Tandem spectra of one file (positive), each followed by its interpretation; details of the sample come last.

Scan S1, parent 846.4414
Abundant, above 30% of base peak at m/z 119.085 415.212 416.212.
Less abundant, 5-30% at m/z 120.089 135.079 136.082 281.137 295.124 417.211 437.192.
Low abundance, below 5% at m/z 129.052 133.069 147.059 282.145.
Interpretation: Best ion formula, uncertain: C48H64NO12+. This ion alone may not settle the call. RT = 360 s.
Assigned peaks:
  119.085 C9H11+
  135.079 C9H11O+
  281.137 C15H21O5+
  415.212 C24H31O6+
  417.211 C20H33O9+

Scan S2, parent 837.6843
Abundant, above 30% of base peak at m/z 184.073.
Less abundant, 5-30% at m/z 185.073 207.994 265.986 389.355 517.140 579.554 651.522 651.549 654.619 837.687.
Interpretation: Tentatively the lipid SM 44:4;O2 (C49H93N2O6P, [M+H]+). RT = 507 s.
Assigned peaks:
  184.073 C5H15NO4P+
  651.522 C38H72N2O4P+
  651.549 C40H76O4P+
  654.619 C44H80NO2+
  837.687 C49H94N2O6P+ precursor

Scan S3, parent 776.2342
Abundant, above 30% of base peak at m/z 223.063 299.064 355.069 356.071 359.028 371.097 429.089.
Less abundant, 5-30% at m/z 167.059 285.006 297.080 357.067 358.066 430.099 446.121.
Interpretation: Reads as siloxane background ion. A better scan would help confirm this. RT = 613 s

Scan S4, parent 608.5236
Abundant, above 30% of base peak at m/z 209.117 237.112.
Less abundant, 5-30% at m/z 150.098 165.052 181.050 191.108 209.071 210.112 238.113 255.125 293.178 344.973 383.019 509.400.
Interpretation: Best ion formula, uncertain: C37H70NO5+. RT = 695 s.
Assigned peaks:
  181.050 C9H9O4+
  209.117 C12H17O3+
  210.112 C11H16NO3+
  237.112 C13H17O4+

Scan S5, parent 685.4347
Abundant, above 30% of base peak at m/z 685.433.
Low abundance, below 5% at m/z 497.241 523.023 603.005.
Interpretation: The ion is C42H63NaO4P+. This ion alone may not settle the call. RT = 706 s

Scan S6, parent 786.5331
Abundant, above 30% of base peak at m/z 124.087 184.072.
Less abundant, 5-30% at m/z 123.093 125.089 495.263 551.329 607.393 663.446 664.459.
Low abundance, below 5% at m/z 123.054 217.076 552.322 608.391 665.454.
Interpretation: Best ion formula, uncertain: C42H77NO10P+. A better scan would help confirm this. Some main peaks are unassigned, so the spectrum may be mixed. RT = 707 s

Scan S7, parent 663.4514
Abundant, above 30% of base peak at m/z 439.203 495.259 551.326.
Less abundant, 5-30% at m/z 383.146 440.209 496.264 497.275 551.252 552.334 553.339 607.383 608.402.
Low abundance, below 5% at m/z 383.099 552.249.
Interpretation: [M+H]+ of C42H63O4P, probably Tris(2,4-di-tert-butylphenyl)phosphate, CC(C)(C)c1ccc(OP(=O)(Oc2ccc(C(C)(C)C)cc2C(C)(C)C)Oc2ccc(C(C)(C)C)cc2C(C)(C)C)c(C(C)(C)C)c1. Some main peaks are unassigned, so the spectrum may be mixed. RT = 708 s

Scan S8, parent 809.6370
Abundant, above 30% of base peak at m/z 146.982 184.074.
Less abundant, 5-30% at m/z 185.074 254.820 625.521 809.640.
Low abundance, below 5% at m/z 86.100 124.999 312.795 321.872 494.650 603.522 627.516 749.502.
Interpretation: Best ion formula, uncertain: C43H90N2O9P+. RT = 737 s.
Assigned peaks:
  184.074 C5H15NO4P+
  809.640 C43H90N2O9P+ precursor

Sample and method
Acquired on: maXis
Study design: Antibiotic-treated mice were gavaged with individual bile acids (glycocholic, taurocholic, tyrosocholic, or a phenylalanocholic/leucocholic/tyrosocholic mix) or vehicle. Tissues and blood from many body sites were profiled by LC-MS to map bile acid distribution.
Run type: blank
Method: C18 reverse phase, ESI positive, maXis Impact HD
Data set: Antibiotic Mice All Tissue
MassIVE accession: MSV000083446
